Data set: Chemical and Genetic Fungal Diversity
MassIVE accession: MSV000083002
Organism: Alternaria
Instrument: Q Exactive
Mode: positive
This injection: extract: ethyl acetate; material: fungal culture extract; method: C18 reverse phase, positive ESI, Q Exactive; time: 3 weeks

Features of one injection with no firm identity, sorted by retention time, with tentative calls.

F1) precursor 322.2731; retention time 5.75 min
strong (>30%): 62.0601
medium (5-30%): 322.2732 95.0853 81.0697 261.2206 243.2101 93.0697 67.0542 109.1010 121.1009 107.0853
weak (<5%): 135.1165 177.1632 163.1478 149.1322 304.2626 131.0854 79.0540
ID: Tentatively the lipid NAE 18:3 (C20H35NO2, [M+H]+).
Peak assignments: m/z 322.2732 precursor | m/z 261.2206 C18H29O+ (loss of C2H7NO) | m/z 243.2101 C18H27+ (loss of C2H9NO2) | m/z 135.1165 C10H15+ | m/z 109.1010 C8H13+ | m/z 107.0853 C8H11+ | m/z 95.0853 C7H11+ | m/z 93.0697 C7H9+ | m/z 81.0697 C6H9+ | m/z 67.0542 C5H7+ | m/z 62.0601 C2H8NO+

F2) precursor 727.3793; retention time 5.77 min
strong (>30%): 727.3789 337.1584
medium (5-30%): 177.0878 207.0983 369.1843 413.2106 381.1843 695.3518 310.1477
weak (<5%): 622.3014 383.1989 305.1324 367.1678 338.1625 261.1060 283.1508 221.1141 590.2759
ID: Tentative composition C27H52N12NaO10+.
Candidates for C27H52N12O10 [M+Na]+, with the chance of each: COCN(COC)c1nc(N(COC)COC)nc(N(COC)CN(COC)c2nc(N(COC)COC)nc(N(COC)COC)n2)n1 46% | none of these 54%
Peak assignments: m/z 727.3789 precursor | m/z 695.3518 C26H48N12NaO9+ (loss of CH4O) | m/z 622.3014 C23H41N11NaO8+ | m/z 261.1060 C9H14N6NaO2+

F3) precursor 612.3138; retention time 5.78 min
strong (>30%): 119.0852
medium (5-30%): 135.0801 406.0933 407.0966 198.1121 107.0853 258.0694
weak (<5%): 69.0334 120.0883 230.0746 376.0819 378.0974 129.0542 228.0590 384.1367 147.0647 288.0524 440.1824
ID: Low-mass fragments fit 135.0801 C9H11O+, 119.0852 C9H11+, 107.0853 C8H11+.

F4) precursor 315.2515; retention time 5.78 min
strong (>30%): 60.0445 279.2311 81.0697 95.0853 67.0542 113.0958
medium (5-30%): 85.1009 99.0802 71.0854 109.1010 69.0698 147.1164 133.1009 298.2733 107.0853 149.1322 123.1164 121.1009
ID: Ion formula C18H35O4+; adduct and structure open.
Peak assignments: m/z 279.2311 C18H31O2+ (loss of 2 H2O) | m/z 149.1322 C11H17+ | m/z 147.1164 C11H15+ | m/z 133.1009 C10H13+ | m/z 123.1164 C9H15+ | m/z 113.0958 C7H13O+ | m/z 109.1010 C8H13+ | m/z 107.0853 C8H11+ | m/z 99.0802 C6H11O+ | m/z 95.0853 C7H11+ | m/z 85.1009 C6H13+ | m/z 81.0697 C6H9+ | m/z 71.0854 C5H11+ | m/z 69.0698 C5H9+ | m/z 67.0542 C5H7+

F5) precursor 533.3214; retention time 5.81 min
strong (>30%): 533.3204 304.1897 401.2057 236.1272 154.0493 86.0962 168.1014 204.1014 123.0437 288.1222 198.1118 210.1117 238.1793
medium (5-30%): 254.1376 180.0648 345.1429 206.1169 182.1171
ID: Tentative composition C29H45N2O7+. Another ion of the same compound would help confirm this.
Peak assignments: m/z 533.3204 precursor | m/z 401.2057 C22H29N2O5+ | m/z 345.1429 C18H21N2O5+ | m/z 304.1897 C18H26NO3+ | m/z 288.1222 C16H18NO4+ | m/z 254.1376 C13H20NO4+ | m/z 238.1793 C14H24NO2+ | m/z 236.1272 C13H18NO3+ | m/z 210.1117 C11H16NO3+ | m/z 206.1169 C12H16NO2+ | m/z 204.1014 C12H14NO2+ | m/z 198.1118 C10H16NO3+ | m/z 182.1171 C10H16NO2+ | m/z 180.0648 C9H10NO3+ | m/z 168.1014 C9H14NO2+ | m/z 154.0493 C7H8NO3+ | m/z 123.0437 C7H7O2+ | m/z 86.0962 C5H12N+

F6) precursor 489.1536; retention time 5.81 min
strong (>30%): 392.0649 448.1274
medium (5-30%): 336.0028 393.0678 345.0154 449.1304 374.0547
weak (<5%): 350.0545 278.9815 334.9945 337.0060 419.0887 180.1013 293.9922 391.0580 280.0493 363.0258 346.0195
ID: Not annotated.

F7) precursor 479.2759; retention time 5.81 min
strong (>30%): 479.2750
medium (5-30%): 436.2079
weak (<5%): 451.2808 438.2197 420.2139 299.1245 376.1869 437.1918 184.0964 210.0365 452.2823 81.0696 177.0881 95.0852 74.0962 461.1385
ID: Ion formula C28H40NaO5+; adduct and structure open. Another ion of the same compound would help confirm this.

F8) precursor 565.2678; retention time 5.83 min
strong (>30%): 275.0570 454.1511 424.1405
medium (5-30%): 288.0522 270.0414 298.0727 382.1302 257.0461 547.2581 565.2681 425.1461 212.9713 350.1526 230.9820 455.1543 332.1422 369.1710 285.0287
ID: Losses from the precursor: H2O to 547.2581. Tentative formulas, best first: C35H37N2O5+ (score 0.80, explains 85%); C27H41N4O7S+ (score 0.19, explains 93%). If right, neutral C35H36N2O5, [M+H]+. Under C35H37N2O5+: main product ions: 547.2581 C35H35N2O4+, 350.1526 C25H20NO+, 332.1422 C25H18N+.

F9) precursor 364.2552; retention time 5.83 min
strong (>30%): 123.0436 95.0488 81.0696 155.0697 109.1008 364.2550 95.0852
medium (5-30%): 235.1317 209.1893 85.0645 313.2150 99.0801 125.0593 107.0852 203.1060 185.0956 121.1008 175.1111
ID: Likely formula C22H34O4 ([M+H]+, ion C22H35O4+). The selected precursor is its M+1 isotope peak.

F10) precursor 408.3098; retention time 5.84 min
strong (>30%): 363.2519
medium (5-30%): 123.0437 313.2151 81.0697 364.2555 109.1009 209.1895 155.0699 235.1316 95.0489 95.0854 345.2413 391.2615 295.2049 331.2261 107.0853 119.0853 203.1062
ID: Likely formula C24H38O4 ([M+NH4]+, ion C24H42NO4+).
Peak assignments: m/z 363.2519 C22H35O4+ (loss of C2H7N) | m/z 345.2413 C22H33O3+ (loss of C2H9NO) | m/z 331.2261 C21H31O3+ (loss of C3H11NO) | m/z 313.2151 C21H29O2+ (loss of C3H13NO2) | m/z 295.2049 C21H27O+ | m/z 235.1316 C14H19O3+ | m/z 209.1895 C14H25O+ | m/z 203.1062 C13H15O2+ | m/z 155.0699 C8H11O3+ | m/z 123.0437 C7H7O2+ | m/z 119.0853 C9H11+ | m/z 109.1009 C8H13+ | m/z 107.0853 C8H11+ | m/z 95.0854 C7H11+ | m/z 95.0489 C6H7O+ | m/z 81.0697 C6H9+

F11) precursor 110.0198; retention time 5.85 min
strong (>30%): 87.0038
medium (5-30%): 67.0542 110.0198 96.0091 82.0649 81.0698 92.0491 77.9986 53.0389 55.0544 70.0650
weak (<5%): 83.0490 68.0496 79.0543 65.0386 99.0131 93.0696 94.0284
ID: No confident match or formula.

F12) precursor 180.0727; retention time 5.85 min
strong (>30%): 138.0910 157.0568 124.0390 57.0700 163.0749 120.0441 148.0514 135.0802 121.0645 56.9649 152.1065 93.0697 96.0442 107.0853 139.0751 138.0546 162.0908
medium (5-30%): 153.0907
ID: Low-mass fragments fit 107.0853 C8H11+, 96.0442 C5H6NO+, 57.0700 C4H9+.

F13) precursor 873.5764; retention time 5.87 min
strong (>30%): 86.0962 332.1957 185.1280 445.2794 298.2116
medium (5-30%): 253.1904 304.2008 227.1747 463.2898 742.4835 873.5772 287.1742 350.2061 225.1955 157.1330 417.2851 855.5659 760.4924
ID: Losses from the precursor: H2O to 855.5659. Low-mass fragments fit 157.1330 C8H17N2O+, 86.0962 C5H12N+. Often a marker: 86.0962 (leucine or isoleucine immonium); isomers are possible.

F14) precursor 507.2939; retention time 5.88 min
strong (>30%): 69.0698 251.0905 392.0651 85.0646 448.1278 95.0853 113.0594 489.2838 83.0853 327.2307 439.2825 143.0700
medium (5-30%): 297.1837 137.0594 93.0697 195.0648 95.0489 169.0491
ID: Likely formula C28H42O8 ([M+H]+, ion C28H43O8+).
Peak assignments: m/z 489.2838 C28H41O7+ (loss of H2O) | m/z 327.2307 C22H31O2+ | m/z 297.1837 C20H25O2+ | m/z 251.0905 C13H15O5+ | m/z 195.0648 C10H11O4+ | m/z 169.0491 C8H9O4+ | m/z 143.0700 C7H11O3+ | m/z 137.0594 C8H9O2+ | m/z 113.0594 C6H9O2+ | m/z 95.0853 C7H11+ | m/z 95.0489 C6H7O+ | m/z 93.0697 C7H9+ | m/z 85.0646 C5H9O+ | m/z 83.0853 C6H11+ | m/z 69.0698 C5H9+

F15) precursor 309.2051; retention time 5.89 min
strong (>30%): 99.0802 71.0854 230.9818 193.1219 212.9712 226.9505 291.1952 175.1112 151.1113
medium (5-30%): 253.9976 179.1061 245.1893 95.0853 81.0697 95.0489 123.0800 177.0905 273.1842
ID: Tentatively the lipid FA 18:4;O2 (C18H28O4, [M+H]+).
Peak assignments: m/z 291.1952 C18H27O3+ (loss of H2O) | m/z 273.1842 C18H25O2+ (loss of 2 H2O) | m/z 245.1893 C17H25O+ (loss of CH2O2 + H2O) | m/z 193.1219 C12H17O2+ | m/z 179.1061 C11H15O2+ | m/z 177.0905 C11H13O2+ | m/z 175.1112 C12H15O+ | m/z 151.1113 C10H15O+ | m/z 123.0800 C8H11O+ | m/z 99.0802 C6H11O+ | m/z 95.0853 C7H11+ | m/z 95.0489 C6H7O+ | m/z 81.0697 C6H9+ | m/z 71.0854 C5H11+

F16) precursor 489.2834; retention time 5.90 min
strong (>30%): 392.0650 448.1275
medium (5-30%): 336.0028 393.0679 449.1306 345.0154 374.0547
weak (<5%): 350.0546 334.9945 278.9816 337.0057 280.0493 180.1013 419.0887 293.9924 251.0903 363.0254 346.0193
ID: Ion formula C28H41O7+; adduct and structure open. This scan alone may not settle the call. Some main peaks are unassigned, so the spectrum may be mixed.

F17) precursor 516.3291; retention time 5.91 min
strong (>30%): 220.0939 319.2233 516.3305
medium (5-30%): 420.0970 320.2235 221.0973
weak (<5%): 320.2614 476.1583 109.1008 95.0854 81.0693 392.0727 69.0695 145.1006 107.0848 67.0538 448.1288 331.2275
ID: Likely formula C28H47NO6 ([M+Na]+, ion C28H47NNaO6+).
Peak assignments: m/z 516.3305 precursor | m/z 319.2233 C18H32NaO3+ | m/z 220.0939 C10H15NNaO3+

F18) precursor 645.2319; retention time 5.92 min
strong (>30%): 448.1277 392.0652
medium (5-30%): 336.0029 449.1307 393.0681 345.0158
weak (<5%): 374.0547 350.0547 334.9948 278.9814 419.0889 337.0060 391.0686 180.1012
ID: Tentative composition C33H39O13+. The selected precursor is its M+2 isotope peak.

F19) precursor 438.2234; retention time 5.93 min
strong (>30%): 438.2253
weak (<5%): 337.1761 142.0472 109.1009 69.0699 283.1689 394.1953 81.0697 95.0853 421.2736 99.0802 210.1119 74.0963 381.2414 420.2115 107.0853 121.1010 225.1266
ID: Tentative composition C24H33NNaO5+. Another ion of the same compound would help confirm this.
Peak assignments: m/z 438.2253 precursor | m/z 337.1761 C20H26NaO3+ | m/z 283.1689 C19H23O2+ | m/z 225.1266 C16H17O+ | m/z 210.1119 C11H16NO3+ | m/z 142.0472 C4H9NNaO3+ | m/z 109.1009 C8H13+ | m/z 107.0853 C8H11+ | m/z 99.0802 C6H11O+ | m/z 95.0853 C7H11+ | m/z 81.0697 C6H9+ | m/z 74.0963 C4H12N+ | m/z 69.0699 C5H9+

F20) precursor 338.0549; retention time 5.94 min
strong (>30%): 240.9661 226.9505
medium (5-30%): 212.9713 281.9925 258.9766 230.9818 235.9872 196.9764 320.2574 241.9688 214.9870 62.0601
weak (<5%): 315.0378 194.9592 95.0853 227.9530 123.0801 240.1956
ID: Likely inorganic or metal-containing ion.

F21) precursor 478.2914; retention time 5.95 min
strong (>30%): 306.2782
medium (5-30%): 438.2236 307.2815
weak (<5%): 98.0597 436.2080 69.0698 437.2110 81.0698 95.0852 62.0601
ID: Tentatively GP-NAE 18:2, CCCCCC=CCC=CCCCCCCCC(=O)NCCOP(=O)(O)OCC(O)CO or a related isomer (C23H44NO7P, [M+H]+). Likely class: Glycerophospholipids.
Candidates for C23H44NO7P [M+H]+, with the chance of each: GP-NAE 18:2, CCCCCC=CCC=CCCCCCCCC(=O)NCCOP(=O)(O)OCC(O)CO 68% | none of these 32%
Peak assignments: m/z 306.2782 C20H36NO+

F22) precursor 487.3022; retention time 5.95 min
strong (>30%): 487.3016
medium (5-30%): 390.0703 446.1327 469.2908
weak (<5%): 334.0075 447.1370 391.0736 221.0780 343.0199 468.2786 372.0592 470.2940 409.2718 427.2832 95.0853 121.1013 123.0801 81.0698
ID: Likely formula C27H44O6 ([M+Na]+, ion C27H44NaO6+).

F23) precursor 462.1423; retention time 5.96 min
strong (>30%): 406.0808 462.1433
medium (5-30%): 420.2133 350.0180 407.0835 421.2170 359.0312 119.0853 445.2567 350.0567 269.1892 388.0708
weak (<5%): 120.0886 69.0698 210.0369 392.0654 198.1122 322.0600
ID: Losses from the precursor: C4H8 to 406.0808. Low-mass fragments fit 119.0853 C9H11+.

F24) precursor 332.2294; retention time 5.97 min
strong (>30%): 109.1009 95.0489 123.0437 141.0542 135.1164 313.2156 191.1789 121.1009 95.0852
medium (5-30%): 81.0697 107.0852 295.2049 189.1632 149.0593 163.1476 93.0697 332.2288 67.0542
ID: Tentative composition C21H31O3+. The selected precursor is its M+1 isotope peak.

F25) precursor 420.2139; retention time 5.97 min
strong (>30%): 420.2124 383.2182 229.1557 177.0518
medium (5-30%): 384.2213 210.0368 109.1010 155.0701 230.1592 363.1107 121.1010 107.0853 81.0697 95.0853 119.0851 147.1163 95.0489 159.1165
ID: Tentative composition C24H31NNaO4+. Possibly formed in the source.
Peak assignments: m/z 420.2124 precursor | m/z 229.1557 C14H22NaO+ | m/z 177.0518 C8H10NaO3+ | m/z 159.1165 C12H15+ | m/z 155.0701 C8H11O3+ | m/z 147.1163 C11H15+ | m/z 119.0851 C9H11+ | m/z 109.1010 C8H13+ | m/z 107.0853 C8H11+ | m/z 95.0853 C7H11+ | m/z 95.0489 C6H7O+ | m/z 81.0697 C6H9+
